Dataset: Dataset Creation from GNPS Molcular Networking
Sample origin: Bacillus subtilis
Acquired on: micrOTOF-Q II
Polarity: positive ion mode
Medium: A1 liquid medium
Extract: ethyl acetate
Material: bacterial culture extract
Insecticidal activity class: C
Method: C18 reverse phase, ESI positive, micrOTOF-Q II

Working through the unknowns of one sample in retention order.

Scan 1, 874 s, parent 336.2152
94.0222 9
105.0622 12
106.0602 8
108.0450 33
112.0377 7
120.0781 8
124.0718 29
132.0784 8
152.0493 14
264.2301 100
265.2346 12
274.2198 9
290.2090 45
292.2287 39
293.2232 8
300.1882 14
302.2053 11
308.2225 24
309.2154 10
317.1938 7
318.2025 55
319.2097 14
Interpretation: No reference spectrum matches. Candidate ion formulas, none certain: C19H30NO4+, score 0.86. Top candidate: [M+H]+ of C19H29NO4. Assuming C19H30NO4+: main product ions: 318.2025 C19H28NO3+, 308.2225 C18H30NO3+, 292.2287 C18H30NO2+, 290.2090 C18H28NO2+, 264.2301 C17H30NO+, 152.0493 C11H6N+, 132.0784 C9H10N+, 112.0377 C5H6NO2+, 108.0450 C6H6NO+. Mass differences fit H2O to 318.2025, CH2O2 to 290.2090.

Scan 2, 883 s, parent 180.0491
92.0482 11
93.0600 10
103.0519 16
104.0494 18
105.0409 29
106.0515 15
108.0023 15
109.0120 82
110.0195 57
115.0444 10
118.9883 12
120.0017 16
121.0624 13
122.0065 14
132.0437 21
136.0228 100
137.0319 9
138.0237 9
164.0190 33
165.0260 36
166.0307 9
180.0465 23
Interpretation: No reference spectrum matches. No formula scored well. Mass differences fit CH4S to 132.0437. By mass alone: 104.0494 C7H6N+.

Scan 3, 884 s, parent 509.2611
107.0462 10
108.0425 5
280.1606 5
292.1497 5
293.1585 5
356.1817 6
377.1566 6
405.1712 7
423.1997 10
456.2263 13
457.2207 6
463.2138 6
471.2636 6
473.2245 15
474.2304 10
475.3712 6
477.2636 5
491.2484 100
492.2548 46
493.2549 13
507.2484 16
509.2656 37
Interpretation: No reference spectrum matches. Candidate ion formulas, none certain: C29H37N2O6+, score 0.11. Mass differences fit H2O to 491.2484.

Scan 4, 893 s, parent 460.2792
91.0628 15
92.0562 15
105.0655 40 C3H9N2O2+
118.0817 15
128.1015 30
275.1351 100 C15H19N2O3+
287.1702 27
291.1679 15 C16H23N2O3+
294.2454 55
308.2132 16
315.1658 47 C18H23N2O3+
316.1590 31
323.1455 14
333.1809 56
355.2986 19
423.3478 24
424.2546 29 C25H34N3O3+ (loss of 2 H2O)
425.2612 25
442.2672 85 C25H36N3O4+ (loss of H2O)
443.1606 17
443.2627 14
458.2913 48
Interpretation: [M+H]+ of C25H37N3O5, probably BW A868C, O=C(O)CCCCCCC1C(=O)N(Cc2ccccc2)C(=O)N1NCC(O)C1CCCCC1.
Structure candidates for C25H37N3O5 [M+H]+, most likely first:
  BW A868C, O=C(O)CCCCCCC1C(=O)N(Cc2ccccc2)C(=O)N1NCC(O)C1CCCCC1, p=0.72
  something else, p=0.28

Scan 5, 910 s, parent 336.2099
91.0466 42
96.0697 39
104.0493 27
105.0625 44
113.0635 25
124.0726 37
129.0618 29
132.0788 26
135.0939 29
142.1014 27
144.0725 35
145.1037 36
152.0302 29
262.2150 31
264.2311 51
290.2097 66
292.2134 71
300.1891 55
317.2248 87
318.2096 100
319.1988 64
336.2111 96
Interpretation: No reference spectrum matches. No formula scored well. Mass differences fit 2 H2O to 300.1891. By mass alone: 104.0493 C7H6N+.

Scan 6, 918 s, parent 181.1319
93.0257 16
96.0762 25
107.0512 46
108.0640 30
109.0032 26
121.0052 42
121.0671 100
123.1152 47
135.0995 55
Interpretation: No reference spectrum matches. No formula scored well.

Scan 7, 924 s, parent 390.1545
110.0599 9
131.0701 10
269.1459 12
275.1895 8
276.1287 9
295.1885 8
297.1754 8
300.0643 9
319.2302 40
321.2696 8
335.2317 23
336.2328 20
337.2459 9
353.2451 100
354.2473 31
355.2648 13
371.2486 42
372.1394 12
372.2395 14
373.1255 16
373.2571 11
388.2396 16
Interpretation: Tentative composition C20H24NO7+. Some main peaks are unassigned, so the spectrum may be mixed.

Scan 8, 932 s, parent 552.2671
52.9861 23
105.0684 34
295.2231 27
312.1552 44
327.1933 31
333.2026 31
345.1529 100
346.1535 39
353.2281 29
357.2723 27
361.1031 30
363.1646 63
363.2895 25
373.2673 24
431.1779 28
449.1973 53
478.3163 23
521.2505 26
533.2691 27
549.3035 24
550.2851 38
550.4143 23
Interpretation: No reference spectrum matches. No formula scored well.

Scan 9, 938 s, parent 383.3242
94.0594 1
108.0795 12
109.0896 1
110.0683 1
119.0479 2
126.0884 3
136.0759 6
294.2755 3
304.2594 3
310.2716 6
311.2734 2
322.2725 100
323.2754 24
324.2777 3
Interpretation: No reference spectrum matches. Candidate ion formulas, none certain: C22H43N2O3+, score 0.31.

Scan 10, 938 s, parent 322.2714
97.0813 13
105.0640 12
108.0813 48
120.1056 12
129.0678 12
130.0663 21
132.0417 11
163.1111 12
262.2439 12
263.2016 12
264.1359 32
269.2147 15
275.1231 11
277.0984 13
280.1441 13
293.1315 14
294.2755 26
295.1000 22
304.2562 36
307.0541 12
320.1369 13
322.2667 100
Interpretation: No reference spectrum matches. No formula scored well. Mass differences fit CO to 294.2755. By mass alone: 108.0813 C7H10N+, 105.0640 C3H9N2O2+.

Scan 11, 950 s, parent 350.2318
93.0524 3
94.0556 4
108.0762 4
109.0960 4
112.0762 2
124.0640 3
150.0437 2
278.2432 15
280.2265 100 C17H30NO2+ (loss of C3H2O2)
281.2335 2
288.2222 2
290.2061 10
295.2173 3
304.2221 3
306.2055 95 C18H28NO3+ (loss of C2H4O)
307.2072 3
308.2204 7 C18H30NO3+ (loss of C2H2O)
316.1974 4
332.2219 4 C20H30NO3+ (loss of H2O)
333.2318 3
334.2013 28 C19H28NO4+ (loss of CH4)
350.2324 10 C20H32NO4+ (precursor)
Interpretation: Tentative composition C20H32NO4+.

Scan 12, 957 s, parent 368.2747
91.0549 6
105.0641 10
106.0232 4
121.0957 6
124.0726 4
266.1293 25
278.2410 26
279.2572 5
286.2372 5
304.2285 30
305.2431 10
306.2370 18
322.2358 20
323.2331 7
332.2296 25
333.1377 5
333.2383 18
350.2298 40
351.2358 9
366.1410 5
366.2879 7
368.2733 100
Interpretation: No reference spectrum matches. No formula scored well. Mass differences fit H2O + NH3 to 333.2383. By mass alone: 105.0641 C3H9N2O2+.

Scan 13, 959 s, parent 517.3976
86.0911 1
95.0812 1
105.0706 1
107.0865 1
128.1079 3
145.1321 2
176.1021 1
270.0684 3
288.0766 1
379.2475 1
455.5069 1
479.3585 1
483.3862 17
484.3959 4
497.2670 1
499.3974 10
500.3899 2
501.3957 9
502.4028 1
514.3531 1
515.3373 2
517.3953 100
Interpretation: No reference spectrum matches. No formula scored well. By mass alone: 128.1079 C7H14NO+, 107.0865 C8H11+.

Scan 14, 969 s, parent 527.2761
109.0983 13
119.0940 6
133.0593 6 C4H9N2O3+
274.1274 6 C12H20NO6+
279.1702 10
295.2243 8
412.2184 6
431.2096 6
433.2259 6
445.2452 12 C28H33N2O3+ (loss of CH6O4)
447.2633 6 C28H35N2O3+ (loss of CH4O4)
453.2953 6
457.2606 8 C27H37O6+ (loss of C2H2N2O)
463.2527 37
464.2654 8
481.2654 35 C28H37N2O5+ (loss of CH2O2)
491.2544 13 C29H35N2O5+ (loss of 2 H2O)
509.2616 100 C29H37N2O6+ (loss of H2O)
510.2580 38
511.2673 7
524.4039 7
525.3029 8
Interpretation: Tentative composition C29H39N2O7+.

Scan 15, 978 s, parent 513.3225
105.0379 68
109.0582 8
123.0416 19
295.2211 8
313.1862 7
319.2332 13
320.2480 12
337.2484 100 C24H33O+
338.2539 43
355.2617 31 C24H35O2+
356.2556 8
384.1544 11
459.2892 62 C31H39O3+ (loss of 3 H2O)
460.3009 12
464.2802 9
476.2441 10
477.2971 22 C31H41O4+ (loss of 2 H2O)
478.3034 13
479.2977 7
493.2596 13
495.2991 16
511.3093 10
Interpretation: Tentative composition C31H45O6+.
Structure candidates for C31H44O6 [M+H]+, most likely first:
  CC(CCC(=O)O)C1CCC2C3C(O)CC4CC(OC(=O)c5ccccc5)CCC4(C)C3CC(O)C12C, p=0.16
  something else, p=0.84

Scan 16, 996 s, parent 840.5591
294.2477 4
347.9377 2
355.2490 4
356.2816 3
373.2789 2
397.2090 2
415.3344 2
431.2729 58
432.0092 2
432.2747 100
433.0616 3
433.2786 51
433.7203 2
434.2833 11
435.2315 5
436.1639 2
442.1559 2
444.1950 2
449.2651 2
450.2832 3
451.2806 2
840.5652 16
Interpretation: Tentative composition C48H80NaO10+. The selected precursor is its M+1 isotope peak.

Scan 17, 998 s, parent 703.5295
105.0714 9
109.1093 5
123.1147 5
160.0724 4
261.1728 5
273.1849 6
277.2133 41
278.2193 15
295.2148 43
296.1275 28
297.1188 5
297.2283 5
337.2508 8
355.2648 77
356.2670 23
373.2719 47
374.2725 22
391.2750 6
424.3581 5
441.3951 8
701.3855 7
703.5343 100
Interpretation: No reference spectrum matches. Candidate ion formulas, none certain: C38H75N2O7S+, score 0.21.

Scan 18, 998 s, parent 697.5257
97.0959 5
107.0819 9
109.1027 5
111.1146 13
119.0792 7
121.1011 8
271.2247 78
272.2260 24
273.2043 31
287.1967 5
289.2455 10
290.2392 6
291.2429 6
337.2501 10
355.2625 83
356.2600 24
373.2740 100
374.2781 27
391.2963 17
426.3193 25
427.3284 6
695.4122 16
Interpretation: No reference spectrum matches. No formula scored well. By mass alone: 121.1011 C9H13+, 119.0792 C4H11N2O2+, 111.1146 C8H15+.

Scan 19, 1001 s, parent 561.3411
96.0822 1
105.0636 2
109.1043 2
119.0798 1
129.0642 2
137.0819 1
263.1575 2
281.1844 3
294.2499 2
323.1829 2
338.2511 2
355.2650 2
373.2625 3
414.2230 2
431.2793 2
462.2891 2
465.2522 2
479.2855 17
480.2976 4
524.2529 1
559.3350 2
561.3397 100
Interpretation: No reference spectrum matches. No formula scored well. By mass alone: 119.0798 C4H11N2O2+.

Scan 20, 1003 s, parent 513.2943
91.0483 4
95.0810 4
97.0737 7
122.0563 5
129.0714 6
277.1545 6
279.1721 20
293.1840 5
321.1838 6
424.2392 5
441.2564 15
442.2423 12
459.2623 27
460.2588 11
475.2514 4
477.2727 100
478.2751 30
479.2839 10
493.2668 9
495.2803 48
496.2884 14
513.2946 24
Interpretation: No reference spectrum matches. Candidate ion formulas, none certain: C27H42N2NaO6+, score 0.31. Mass differences fit H2O to 495.2803, 2 H2O to 477.2727, 3 H2O to 459.2623.

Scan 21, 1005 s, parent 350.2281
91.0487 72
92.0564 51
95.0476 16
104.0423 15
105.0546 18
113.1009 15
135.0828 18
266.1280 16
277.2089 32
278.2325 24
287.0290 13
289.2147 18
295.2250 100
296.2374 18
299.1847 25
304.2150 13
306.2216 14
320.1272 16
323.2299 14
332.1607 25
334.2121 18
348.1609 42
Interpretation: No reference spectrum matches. No formula scored well.

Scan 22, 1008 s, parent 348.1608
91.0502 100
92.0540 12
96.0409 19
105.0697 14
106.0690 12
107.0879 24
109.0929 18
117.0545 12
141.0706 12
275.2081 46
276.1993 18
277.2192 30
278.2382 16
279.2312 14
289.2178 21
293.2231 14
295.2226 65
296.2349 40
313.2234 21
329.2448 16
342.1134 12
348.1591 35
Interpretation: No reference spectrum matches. No formula scored well. By mass alone: 105.0697 C8H9+.
